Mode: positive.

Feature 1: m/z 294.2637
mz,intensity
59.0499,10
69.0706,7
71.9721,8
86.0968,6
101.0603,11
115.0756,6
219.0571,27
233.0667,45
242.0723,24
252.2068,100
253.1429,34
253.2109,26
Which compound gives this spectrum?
By mass alone: 86.0968 C5H12N+, 69.0706 C5H9+, 59.0499 C3H7O+. Formula: undetermined. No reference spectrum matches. Elutes at 10.9 min.

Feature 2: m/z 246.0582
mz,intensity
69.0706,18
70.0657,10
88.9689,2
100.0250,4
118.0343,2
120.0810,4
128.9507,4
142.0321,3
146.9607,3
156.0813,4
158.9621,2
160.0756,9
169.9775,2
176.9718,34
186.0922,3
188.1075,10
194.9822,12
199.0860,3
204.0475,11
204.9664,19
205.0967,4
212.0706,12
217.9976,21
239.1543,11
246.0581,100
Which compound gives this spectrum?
Mass differences fit H2S to 212.0706, C2H2O to 204.0475. By mass alone: 156.0813 C11H10N+, 120.0810 C8H10N+. Formula: undetermined. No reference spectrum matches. Elutes at 10.9 min.

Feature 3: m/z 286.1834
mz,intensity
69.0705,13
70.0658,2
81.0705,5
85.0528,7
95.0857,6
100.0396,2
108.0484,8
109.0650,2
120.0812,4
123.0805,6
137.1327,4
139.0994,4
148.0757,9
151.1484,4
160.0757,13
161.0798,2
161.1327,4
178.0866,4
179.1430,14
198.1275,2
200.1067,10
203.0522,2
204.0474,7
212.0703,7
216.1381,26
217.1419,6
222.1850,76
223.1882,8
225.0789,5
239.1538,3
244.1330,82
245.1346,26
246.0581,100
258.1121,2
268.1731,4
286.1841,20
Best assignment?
By mass alone: 123.0805 C8H11O+, 95.0857 C7H11+, 69.0705 C5H9+. Formula: undetermined. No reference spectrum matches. Elutes at 10.9 min.

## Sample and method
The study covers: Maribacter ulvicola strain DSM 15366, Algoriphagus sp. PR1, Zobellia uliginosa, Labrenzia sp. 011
Run details: extract: SPE with methanol steps (20, 50, 100%); medium: marine broth
Project: SPE extracts of four marine bacteria cultured in marine broth
Keywords: Marine bacteria
